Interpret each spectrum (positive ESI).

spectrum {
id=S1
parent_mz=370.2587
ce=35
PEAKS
71.0856/50% (C5H11+)
89.0598/56%
121.0649/100% (C8H9O+)
126.9300/24%
133.0859/26%
165.0913/46% (C10H13O2+)
198.9679/71%
204.9122/24%
227.1282/79% (C12H19O4+)
298.7345/25%
304.2608/26%
361.2528/66%
370.2587/69% (precursor)
}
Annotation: Tentative composition C20H36NO5+. The call may need more than this one scan. RT 326 s.

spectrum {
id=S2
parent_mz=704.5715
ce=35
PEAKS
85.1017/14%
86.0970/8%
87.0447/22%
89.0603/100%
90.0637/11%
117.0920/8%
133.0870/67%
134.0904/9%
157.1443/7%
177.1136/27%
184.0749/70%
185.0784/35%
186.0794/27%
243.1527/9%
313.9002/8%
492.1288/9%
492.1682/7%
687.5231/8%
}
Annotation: By mass alone: 157.1443 C7H17N4+, 89.0603 C4H9O2+, 87.0447 C4H7O2+, 86.0970 C5H12N+, 85.1017 C6H13+. The spectrum may be mixed. RT 326 s.

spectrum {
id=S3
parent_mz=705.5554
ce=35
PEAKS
86.0946/3%
86.0971/16% (C5H12N+)
89.0604/16%
107.8738/4%
125.0005/6% (C2H6O4P+)
133.0865/6%
184.0750/100% (C12H10NO+)
186.0786/5%
401.4422/4%
476.3098/3%
480.2982/4%
}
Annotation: Tentative composition C38H78N2O7P+. The spectrum may be mixed. RT 327 s.

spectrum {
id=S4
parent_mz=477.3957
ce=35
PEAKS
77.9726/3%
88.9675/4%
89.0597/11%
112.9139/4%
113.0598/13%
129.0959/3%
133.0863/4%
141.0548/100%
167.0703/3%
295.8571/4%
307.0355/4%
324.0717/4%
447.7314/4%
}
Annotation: By mass alone: 141.0548 C7H9O3+, 113.0598 C6H9O2+, 89.0597 C4H9O2+. RT 328 s.

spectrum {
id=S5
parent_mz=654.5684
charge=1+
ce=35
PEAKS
89.0597/21%
92.0662/15%
119.8953/17%
152.0244/17%
165.0910/32% (C10H13O2+)
173.1322/15% (C13H17+)
196.0477/16%
243.2111/34% (C18H27+)
261.2216/41% (C18H29O+)
308.7563/20%
311.2951/23% (C20H39O2+)
313.2744/93% (C19H37O3+)
323.7173/16%
335.2592/75% (C21H35O3+)
506.4205/21%
508.2686/17%
517.5440/18%
573.4889/100% (C37H65O4+ (C2H11NO2 lost))
}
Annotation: Tentative composition C39H76NO6+. RT 328 s.

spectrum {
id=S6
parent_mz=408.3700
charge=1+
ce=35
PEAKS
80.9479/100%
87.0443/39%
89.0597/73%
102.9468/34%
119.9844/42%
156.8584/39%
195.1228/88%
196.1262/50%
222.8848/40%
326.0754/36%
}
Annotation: Tentative composition C22H50NO5+. A better scan would help confirm this. RT 329 s.

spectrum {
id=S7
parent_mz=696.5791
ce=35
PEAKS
81.0699/19% (C6H9+)
83.0858/12% (C6H11+)
89.0595/12%
93.0698/15% (C7H9+)
95.0856/19% (C7H11+)
109.1012/15% (C8H13+)
121.1013/15% (C9H13+)
133.0859/13%
257.2288/10%
277.2174/12% (C18H29O2+)
288.9229/11%
339.2905/38% (C21H39O3+)
351.2542/20% (C21H35O4+)
359.2805/10% (C20H39O5+)
367.9048/11%
483.3733/9%
493.3900/52% (C30H53O5+)
533.4208/100%
}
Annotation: Tentative composition C41H78NO7+. A better scan would help confirm this. RT 329 s.

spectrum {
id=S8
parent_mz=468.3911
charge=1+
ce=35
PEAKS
67.0228/10%
71.0855/30% (C5H11+)
73.0284/15% (C3H5O2+)
83.9115/10%
85.1013/18% (C6H13+)
87.0441/31% (C4H7O2+)
89.0597/100%
110.0993/10%
117.0907/15% (C6H13O2+)
133.0861/57%
177.1124/21%
236.7795/12%
248.1039/11%
285.1810/15%
352.2671/9%
431.1441/11%
}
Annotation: C24H54NO7+; most likely C24H50O7 as [M+NH4]+. No structure assigned. Likely class: Organooxygen compounds. A better scan would help confirm this. RT 330 s.
Structure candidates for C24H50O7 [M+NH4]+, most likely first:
Hexaethylene glycol monododecyl ether, CCCCCCCCCCCCOCCOCCOCCOCCOCCOCCO: 10%
CCCCCCCCCCC(C)OCCOCCOCCOCCOCCOCCO (in silico): 7%
CC(C)CC(C)CC(CC(C)C)OCCOCCOCCOCCOCCOCCO: 3%
none of these: 80%

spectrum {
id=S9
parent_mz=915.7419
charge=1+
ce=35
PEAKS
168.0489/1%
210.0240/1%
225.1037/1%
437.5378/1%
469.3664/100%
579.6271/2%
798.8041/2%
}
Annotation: Tentative composition C58H100NaO6+. RT 330 s.

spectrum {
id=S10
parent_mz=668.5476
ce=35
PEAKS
79.0542/16% (C6H7+)
81.0698/25% (C6H9+)
83.0855/16% (C6H11+)
89.0597/100%
93.0699/20% (C7H9+)
95.0856/29% (C7H11+)
97.1012/17% (C7H13+)
109.1012/25% (C8H13+)
121.1013/16% (C9H13+)
133.0861/55%
177.1123/27%
261.2222/19% (C18H29O+)
335.2588/29% (C21H35O3+)
339.2906/75% (C21H39O3+)
493.3900/59% (C30H53O5+)
533.4210/84%
599.5042/30%
617.5150/19%
}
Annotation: Tentative composition C39H74NO7+. The spectrum may be mixed. RT 330 s.

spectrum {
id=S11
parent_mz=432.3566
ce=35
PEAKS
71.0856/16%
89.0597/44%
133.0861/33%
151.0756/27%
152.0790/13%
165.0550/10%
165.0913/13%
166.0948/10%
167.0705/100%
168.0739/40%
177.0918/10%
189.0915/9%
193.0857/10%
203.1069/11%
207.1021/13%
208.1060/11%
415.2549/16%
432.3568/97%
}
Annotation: Tentative composition C28H47O3+. What was isolated is the M+1 isotope of that ion. RT 330 s.

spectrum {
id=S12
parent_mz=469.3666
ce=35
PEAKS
71.0855/3% (C5H11+)
89.0597/21%
90.0630/2%
119.8970/1%
133.0859/12%
134.0894/3%
137.1245/1%
177.1122/4%
195.1222/2%
283.1597/2%
283.1755/11%
284.1787/8%
290.9269/1%
372.8938/1%
438.2463/2%
452.3682/4%
469.3663/100% (precursor)
}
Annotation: C29H50NaO3+; most likely C29H50O3 as [M+Na]+. No structure assigned. This ion alone may not settle the call. RT 331 s.

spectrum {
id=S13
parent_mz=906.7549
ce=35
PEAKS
150.9822/5%
151.0757/8% (C9H11O2+)
167.0704/20% (C9H11O3+)
198.2439/6%
385.9400/7%
431.3531/100% (C28H47O3+)
464.7118/7%
550.5576/7% (C36H72NO2+)
664.3978/7%
802.8069/11%
889.6794/10%
}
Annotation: Tentative composition C58H100NO6+. A better scan would help confirm this. The spectrum may be mixed. RT 333 s.

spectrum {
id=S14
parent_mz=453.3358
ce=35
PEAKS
67.8933/2%
89.0598/9%
90.0632/2%
133.0861/7%
155.0710/2%
187.0369/100% (C9H8NaO3+)
203.0293/2%
232.9083/2%
239.1495/5%
240.1535/5%
242.2195/2%
266.8936/3%
359.9492/2%
453.3354/73% (precursor)
}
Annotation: Tentative composition C28H46NaO3+. This ion alone may not settle the call. RT 334 s.

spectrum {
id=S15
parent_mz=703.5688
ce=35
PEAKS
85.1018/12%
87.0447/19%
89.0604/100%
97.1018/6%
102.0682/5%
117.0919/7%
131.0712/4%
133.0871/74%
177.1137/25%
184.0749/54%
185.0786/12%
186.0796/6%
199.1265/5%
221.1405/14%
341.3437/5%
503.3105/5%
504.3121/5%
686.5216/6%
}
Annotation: By mass alone: 97.1018 C7H13+, 89.0604 C4H9O2+, 87.0447 C4H7O2+, 85.1018 C6H13+. The spectrum may be mixed. RT 334 s.

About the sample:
Source: Homo sapiens
Acquired on: Obitrap ID-X Tribrid
Material: tibial bone
Clinical group: deceased body donor
Method: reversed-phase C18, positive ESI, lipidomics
Decomposition stage: Fresh
Time: 2-10 days (fresh, pre-placement)
Title: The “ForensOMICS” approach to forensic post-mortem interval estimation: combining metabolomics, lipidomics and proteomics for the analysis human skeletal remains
